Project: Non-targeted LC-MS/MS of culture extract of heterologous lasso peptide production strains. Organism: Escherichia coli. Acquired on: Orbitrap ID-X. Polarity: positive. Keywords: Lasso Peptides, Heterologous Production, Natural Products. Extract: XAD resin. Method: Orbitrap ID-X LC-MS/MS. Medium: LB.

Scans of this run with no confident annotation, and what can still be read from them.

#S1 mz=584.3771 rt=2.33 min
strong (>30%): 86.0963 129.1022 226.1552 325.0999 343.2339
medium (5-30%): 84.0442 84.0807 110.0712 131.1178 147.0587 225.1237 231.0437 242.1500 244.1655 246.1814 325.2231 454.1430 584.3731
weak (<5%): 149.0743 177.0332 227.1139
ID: Tentative composition C27H50N7O7+.
Fragment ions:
  84.0442: C4H6NO+
  84.0807: C5H10N+
  86.0963: C5H12N+
  110.0712: C5H8N3+
  129.1022: C6H13N2O+
  131.1178: C6H15N2O+
  225.1237: C11H17N2O3+
  226.1552: C11H20N3O2+
  227.1139: C9H15N4O3+
  242.1500: C11H20N3O3+
  244.1655: C11H22N3O3+
  246.1814: C11H24N3O3+
  343.2339: C16H31N4O4+
  584.3731: precursor

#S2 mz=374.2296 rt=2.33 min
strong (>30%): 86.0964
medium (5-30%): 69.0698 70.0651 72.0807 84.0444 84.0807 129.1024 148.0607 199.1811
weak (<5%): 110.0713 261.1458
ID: Tentatively Ile-Ile-Glu, CCC(C)C(N)C(=O)NC(C(=O)NC(CCC(=O)O)C(=O)O)C(C)CC or a related isomer (C17H31N3O6, [M+H]+).
Fragment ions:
  69.0698: C5H9+
  70.0651: C4H8N+
  72.0807: C4H10N+
  84.0444: C4H6NO+
  84.0807: C5H10N+
  86.0964: C5H12N+
  110.0713: C5H8N3+
  129.1024: C6H13N2O+
  148.0607: C5H10NO4+
  199.1811: C11H23N2O+
Chance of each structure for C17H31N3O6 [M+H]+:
  Ile-Ile-Glu, CCC(C)C(N)C(=O)NC(C(=O)NC(CCC(=O)O)C(=O)O)C(C)CC 17%
  Leu-Leu-Glu, CC(C)CC(N)C(=O)NC(CC(C)C)C(=O)NC(CCC(=O)O)C(=O)O 10%
  Ile-Leu-Glu, CCC(C)C(N)C(=O)NC(CC(C)C)C(=O)NC(CCC(=O)O)C(=O)O 7%
  Leu-Ile-Glu, CCC(C)C(NC(=O)C(N)CC(C)C)C(=O)NC(CCC(=O)O)C(=O)O 5%
  none of these 61%

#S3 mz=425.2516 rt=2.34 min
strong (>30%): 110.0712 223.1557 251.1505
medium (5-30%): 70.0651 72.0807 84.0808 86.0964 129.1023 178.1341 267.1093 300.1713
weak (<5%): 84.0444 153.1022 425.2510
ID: C19H33N6O5+; most likely C19H32N6O5 as [M+H]+. No structure assigned.
Fragment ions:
  70.0651: C4H8N+
  72.0807: C4H10N+
  84.0444: C4H6NO+
  84.0808: C5H10N+
  86.0964: C5H12N+
  110.0712: C5H8N3+
  129.1023: C6H13N2O+
  153.1022: C8H13N2O+
  178.1341: C10H16N3+
  223.1557: C11H19N4O+
  251.1505: C12H19N4O2+
  267.1093: C11H15N4O4+
  300.1713: C17H22N3O2+
  425.2510: precursor

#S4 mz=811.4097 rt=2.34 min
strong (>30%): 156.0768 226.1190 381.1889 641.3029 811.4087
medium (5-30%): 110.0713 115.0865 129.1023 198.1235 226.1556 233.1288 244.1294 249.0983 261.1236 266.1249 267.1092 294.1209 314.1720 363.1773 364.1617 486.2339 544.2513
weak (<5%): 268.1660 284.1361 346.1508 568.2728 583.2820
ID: Fragments with one fitting formula: 156.0768 C6H10N3O2+, 129.1023 C6H13N2O+, 115.0865 C5H11N2O+, 110.0713 C5H8N3+. Commonly read as 110.0713 (histidine immonium), though other structures fit.

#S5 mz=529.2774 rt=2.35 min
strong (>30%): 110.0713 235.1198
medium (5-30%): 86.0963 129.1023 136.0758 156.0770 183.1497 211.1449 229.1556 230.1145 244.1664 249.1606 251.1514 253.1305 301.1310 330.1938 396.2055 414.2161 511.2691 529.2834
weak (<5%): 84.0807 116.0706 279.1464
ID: Fragments with one fitting formula: 156.0770 C6H10N3O2+, 136.0758 C8H10NO+, 129.1023 C6H13N2O+, 110.0713 C5H8N3+, 86.0963 C5H12N+. Commonly read as 110.0713 (histidine immonium), though other structures fit. Candidate ion formulas, none certain: C26H37N6O6+ 0.09.

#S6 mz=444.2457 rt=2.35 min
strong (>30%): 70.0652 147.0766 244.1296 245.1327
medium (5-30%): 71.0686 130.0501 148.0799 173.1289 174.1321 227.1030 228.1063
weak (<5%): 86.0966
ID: C19H34N5O7+; most likely C19H33N5O7 as [M+H]+. No structure assigned.
Fragment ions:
  70.0652: C4H8N+
  86.0966: C5H12N+
  130.0501: C5H8NO3+
  147.0766: C5H11N2O3+
  173.1289: C8H17N2O2+
  227.1030: C10H15N2O4+
  244.1296: C10H18N3O4+
Chance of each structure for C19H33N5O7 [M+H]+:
  CCC(C)C(NC(=O)C(N)CO)C(=O)N1CCCC1C(=O)NC(CCC(N)=O)C(=O)O (in silico) 7%
  CC(C)CC(NC(=O)C(N)CO)C(=O)N1CCCC1C(=O)NC(CCC(N)=O)C(=O)O (in silico) 6%
  none of these 87%

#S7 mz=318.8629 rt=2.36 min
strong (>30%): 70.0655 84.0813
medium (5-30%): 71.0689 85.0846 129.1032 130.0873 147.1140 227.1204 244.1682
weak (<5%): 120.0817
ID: Fragments with one fitting formula: 84.0813 C5H10N+, 70.0655 C4H8N+. Commonly read as 84.0813 (lysine or pipecolate immonium), 70.0655 (proline immonium), though other structures fit.

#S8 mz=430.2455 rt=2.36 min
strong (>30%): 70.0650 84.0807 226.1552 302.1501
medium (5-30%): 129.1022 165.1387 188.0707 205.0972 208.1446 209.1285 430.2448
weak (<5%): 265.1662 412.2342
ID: Likely NCCCCC(N)C(=O)N1CCCC1C(=O)NC(Cc1c[nH]c2ccccc12)C(=O)O or a close isomer (C22H31N5O4, [M+H]+). Likely class: Carboxylic acids and derivatives.
Fragment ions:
  70.0650: C4H8N+
  84.0807: C5H10N+
  129.1022: C6H13N2O+
  165.1387: C10H17N2+
  188.0707: C11H10NO2+
  205.0972: C11H13N2O2+
  208.1446: C11H18N3O+
  209.1285: C11H17N2O2+
  226.1552: C11H20N3O2+
  265.1662: C13H21N4O2+
  302.1501: C16H20N3O3+
  412.2342: C22H30N5O3+
  430.2448: precursor
Chance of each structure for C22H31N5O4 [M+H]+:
  NCCCCC(N)C(=O)N1CCCC1C(=O)NC(Cc1c[nH]c2ccccc12)C(=O)O 75%
  none of these 25%

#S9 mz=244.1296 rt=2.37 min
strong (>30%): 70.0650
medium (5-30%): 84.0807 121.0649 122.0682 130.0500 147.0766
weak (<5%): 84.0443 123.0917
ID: Likely Pro-Gln, NC(=O)CCC(NC(=O)C1CCCN1)C(=O)O or a close isomer (C10H17N3O4, [M+H]+). Likely class: Carboxylic acids and derivatives.
Fragment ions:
  70.0650: C4H8N+
  84.0443: C4H6NO+
  84.0807: C5H10N+
  121.0649: C8H9O+
  123.0917: C7H11N2+
  130.0500: C5H8NO3+
  147.0766: C5H11N2O3+
Chance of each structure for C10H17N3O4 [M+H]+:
  Pro-Gln, NC(=O)CCC(NC(=O)C1CCCN1)C(=O)O 19%
  none of these 81%

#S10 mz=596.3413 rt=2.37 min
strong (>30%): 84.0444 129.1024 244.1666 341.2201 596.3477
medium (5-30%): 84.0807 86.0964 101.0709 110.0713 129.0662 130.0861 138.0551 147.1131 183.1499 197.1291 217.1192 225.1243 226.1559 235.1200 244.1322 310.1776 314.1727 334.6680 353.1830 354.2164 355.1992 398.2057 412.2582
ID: Fragments with one fitting formula: 147.1131 C6H15N2O2+, 138.0551 C7H8NO2+, 130.0861 C6H12NO2+, 129.1024 C6H13N2O+, 129.0662 C5H9N2O2+, 110.0713 C5H8N3+, 101.0709 C4H9N2O+, 86.0964 C5H12N+, 84.0807 C5H10N+, 84.0444 C4H6NO+. Commonly read as 86.0964 (leucine or isoleucine immonium), 84.0807 (lysine or pipecolate immonium), 84.0444 (glutamate or glutamine fragment), though other structures fit.

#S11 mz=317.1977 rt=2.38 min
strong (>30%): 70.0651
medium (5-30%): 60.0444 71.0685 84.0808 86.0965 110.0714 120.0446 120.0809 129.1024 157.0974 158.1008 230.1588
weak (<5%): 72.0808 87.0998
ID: Fragments with one fitting formula: 157.0974 C7H13N2O2+, 129.1024 C6H13N2O+, 120.0809 C8H10N+, 110.0714 C5H8N3+, 86.0965 C5H12N+, 84.0808 C5H10N+, 70.0651 C4H8N+, 60.0444 C2H6NO+. Commonly read as 86.0965 (leucine or isoleucine immonium), 84.0808 (lysine or pipecolate immonium), 70.0651 (proline immonium), though other structures fit. Candidate ion formulas, none certain: C17H25N4O2+ 0.15.

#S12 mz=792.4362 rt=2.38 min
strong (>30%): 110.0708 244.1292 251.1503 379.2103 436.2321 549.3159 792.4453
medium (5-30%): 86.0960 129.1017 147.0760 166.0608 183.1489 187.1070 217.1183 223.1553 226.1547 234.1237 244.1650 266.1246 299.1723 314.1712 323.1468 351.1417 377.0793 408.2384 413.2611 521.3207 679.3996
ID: Fragments with one fitting formula: 147.0760 C5H11N2O3+, 110.0708 C5H8N3+, 86.0960 C5H12N+. Commonly read as 110.0708 (histidine immonium), though other structures fit.

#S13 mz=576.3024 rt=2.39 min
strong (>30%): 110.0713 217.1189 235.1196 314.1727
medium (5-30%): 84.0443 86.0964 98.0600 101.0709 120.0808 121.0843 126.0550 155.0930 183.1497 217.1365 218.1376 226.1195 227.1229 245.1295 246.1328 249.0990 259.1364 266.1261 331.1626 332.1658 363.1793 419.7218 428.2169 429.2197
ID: Tentative composition C26H43N5NaO8+. Another ion of the same compound would help confirm this.
Fragment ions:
  84.0443: C4H6NO+
  86.0964: C5H12N+
  98.0600: C5H8NO+
  101.0709: C4H9N2O+
  110.0713: C5H8N3+
  120.0808: C8H10N+
  126.0550: C6H8NO2+
  155.0930: C6H11N4O+
  183.1497: C10H19N2O+
  218.1376: C9H17N5Na+
  227.1229: C7H19N2O6+
  266.1261: C14H17N3NaO+
  314.1727: C17H25NNaO3+
  331.1626: C16H24N2NaO4+
  429.2197: C18H34N2NaO8+

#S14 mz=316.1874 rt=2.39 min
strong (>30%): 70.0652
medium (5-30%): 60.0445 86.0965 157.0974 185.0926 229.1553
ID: Tentatively Ser-Pro-Ile, CCC(C)C(NC(=O)C1CCCN1C(=O)C(N)CO)C(=O)O or a related isomer (C14H25N3O5, [M+H]+).
Fragment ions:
  60.0445: C2H6NO+
  70.0652: C4H8N+
  86.0965: C5H12N+
  157.0974: C7H13N2O2+
  185.0926: C8H13N2O3+
  229.1553: C11H21N2O3+
Chance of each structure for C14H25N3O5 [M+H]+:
  Ser-Pro-Ile, CCC(C)C(NC(=O)C1CCCN1C(=O)C(N)CO)C(=O)O 56%
  Ser-Pro-Leu, CC(C)CC(NC(=O)C1CCCN1C(=O)C(N)CO)C(=O)O 10%
  none of these 34%

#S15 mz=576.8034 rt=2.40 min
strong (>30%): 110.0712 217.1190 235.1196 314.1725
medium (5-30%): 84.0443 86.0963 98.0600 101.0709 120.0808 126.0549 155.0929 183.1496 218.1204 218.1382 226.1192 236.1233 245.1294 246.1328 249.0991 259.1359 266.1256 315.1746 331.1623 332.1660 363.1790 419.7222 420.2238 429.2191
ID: Fragments with one fitting formula: 155.0929 C6H11N4O+, 126.0549 C6H8NO2+, 120.0808 C8H10N+, 110.0712 C5H8N3+, 101.0709 C4H9N2O+, 98.0600 C5H8NO+, 86.0963 C5H12N+, 84.0443 C4H6NO+. Commonly read as 110.0712 (histidine immonium), though other structures fit.

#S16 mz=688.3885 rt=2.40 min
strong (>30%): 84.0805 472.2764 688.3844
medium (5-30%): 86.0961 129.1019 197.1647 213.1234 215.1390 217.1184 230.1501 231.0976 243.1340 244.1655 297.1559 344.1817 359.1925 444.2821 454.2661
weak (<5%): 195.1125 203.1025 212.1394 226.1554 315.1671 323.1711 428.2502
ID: C30H54N7O11+; most likely C30H53N7O11 as [M+H]+. No structure assigned. Likely class: Polypeptides.
Fragment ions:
  84.0805: C5H10N+
  86.0961: C5H12N+
  129.1019: C6H13N2O+
  195.1125: C10H15N2O2+
  197.1647: C11H21N2O+
  203.1025: C8H15N2O4+
  212.1394: C10H18N3O2+
  213.1234: C10H17N2O3+
  215.1390: C10H19N2O3+
  217.1184: C9H17N2O4+
  226.1554: C11H20N3O2+
  230.1501: C10H20N3O3+
  231.0976: C9H15N2O5+
  243.1340: C11H19N2O4+
  244.1655: C11H22N3O3+
  297.1559: C13H21N4O4+
  315.1671: C13H23N4O5+
  688.3844: precursor

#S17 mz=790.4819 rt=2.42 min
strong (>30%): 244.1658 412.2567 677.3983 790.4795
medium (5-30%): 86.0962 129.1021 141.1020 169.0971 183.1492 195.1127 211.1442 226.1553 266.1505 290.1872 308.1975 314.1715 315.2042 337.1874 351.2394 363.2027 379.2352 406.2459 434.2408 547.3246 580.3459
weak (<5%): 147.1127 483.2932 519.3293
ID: Fragments with one fitting formula: 169.0971 C8H13N2O2+, 147.1127 C6H15N2O2+, 141.1020 C7H13N2O+, 129.1021 C6H13N2O+, 86.0962 C5H12N+.

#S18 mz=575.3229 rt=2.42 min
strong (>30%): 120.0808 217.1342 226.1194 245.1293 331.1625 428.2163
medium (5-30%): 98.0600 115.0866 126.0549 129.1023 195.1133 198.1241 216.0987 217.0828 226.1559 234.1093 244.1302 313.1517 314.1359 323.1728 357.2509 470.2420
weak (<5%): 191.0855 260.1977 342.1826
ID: Fragments with one fitting formula: 129.1023 C6H13N2O+, 126.0549 C6H8NO2+, 120.0808 C8H10N+, 115.0866 C5H11N2O+, 98.0600 C5H8NO+. Commonly read as 120.0808 (phenylalanine immonium), though other structures fit.

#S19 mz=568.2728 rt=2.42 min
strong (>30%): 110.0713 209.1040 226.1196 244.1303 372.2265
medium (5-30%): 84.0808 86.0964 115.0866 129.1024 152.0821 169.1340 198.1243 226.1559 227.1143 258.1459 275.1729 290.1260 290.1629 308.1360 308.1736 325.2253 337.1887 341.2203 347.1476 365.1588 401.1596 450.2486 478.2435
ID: Tentative composition C24H38N7O9+. The call may need more than this one scan.
Fragment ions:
  84.0808: C5H10N+
  86.0964: C5H12N+
  110.0713: C5H8N3+
  115.0866: C5H11N2O+
  129.1024: C6H13N2O+
  152.0821: C7H10N3O+
  169.1340: C9H17N2O+
  198.1243: C9H16N3O2+
  209.1040: C9H13N4O2+
  226.1559: C11H20N3O2+
  227.1143: C9H15N4O3+
  244.1303: C11H14N7+
  290.1260: C15H18N2O4+•
  290.1629: C16H22N2O3+•
  308.1360: C13H18N5O4+
  365.1588: C19H25O7+
  478.2435: C23H34N4O7+•
